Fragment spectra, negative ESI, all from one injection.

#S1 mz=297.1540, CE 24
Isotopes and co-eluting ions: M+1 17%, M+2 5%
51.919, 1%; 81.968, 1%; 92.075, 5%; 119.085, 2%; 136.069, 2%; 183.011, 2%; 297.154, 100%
Composition C16H25O3S-; not identified further. A better scan would help confirm this. Elutes at 10.4 min.

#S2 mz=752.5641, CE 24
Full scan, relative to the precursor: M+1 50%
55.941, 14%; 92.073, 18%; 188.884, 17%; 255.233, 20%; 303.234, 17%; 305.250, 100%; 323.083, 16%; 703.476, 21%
Tentatively the lipid PE O-38:4 (C43H80NO7P, [M-H]-). A better scan would help confirm this. Estimated probability 0.68. Elutes at 10.4 min.

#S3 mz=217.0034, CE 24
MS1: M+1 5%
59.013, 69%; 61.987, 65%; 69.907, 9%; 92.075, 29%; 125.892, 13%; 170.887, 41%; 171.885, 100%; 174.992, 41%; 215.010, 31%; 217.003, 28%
Mass differences fit C2H2O to 174.992. Formula: undetermined. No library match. Elutes at 10.3 min.

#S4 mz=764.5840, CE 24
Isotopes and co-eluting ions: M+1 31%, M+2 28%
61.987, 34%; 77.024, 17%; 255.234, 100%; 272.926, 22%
Tentative composition C41H83NO9P-. A better scan would help confirm this. Estimated probability 0.70. Elutes at 10.3 min.

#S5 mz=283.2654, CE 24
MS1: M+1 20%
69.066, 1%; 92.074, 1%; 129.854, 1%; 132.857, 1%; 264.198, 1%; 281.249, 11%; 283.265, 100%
Composition C18H35O2-; not identified further. May be an in-source fragment. Elutes at 10.3 min.

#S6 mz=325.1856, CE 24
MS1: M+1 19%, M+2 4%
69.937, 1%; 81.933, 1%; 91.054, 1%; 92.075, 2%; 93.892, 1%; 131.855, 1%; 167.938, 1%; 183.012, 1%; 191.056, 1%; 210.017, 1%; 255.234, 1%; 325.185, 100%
Composition C18H29O3S-; not identified further. A better scan would help confirm this. Elutes at 10.3 min.

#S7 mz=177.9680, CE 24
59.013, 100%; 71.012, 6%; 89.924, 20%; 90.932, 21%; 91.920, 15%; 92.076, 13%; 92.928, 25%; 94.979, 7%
Likely inorganic or metal-containing ion. Estimated probability 0.80. Elutes at 10.4 min.

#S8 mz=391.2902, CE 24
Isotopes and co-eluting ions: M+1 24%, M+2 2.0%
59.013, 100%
Ranked ion formulas (unconfirmed): C21H43O4S- 0.16. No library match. Elutes at 10.3 min.

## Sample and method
Organism or sample type: Homo sapiens
Instrument: Thermo Q Exactive Orbitrap
Material: cultured cells
Genotype: IFITM3 overexpression
Strain: K562
Sample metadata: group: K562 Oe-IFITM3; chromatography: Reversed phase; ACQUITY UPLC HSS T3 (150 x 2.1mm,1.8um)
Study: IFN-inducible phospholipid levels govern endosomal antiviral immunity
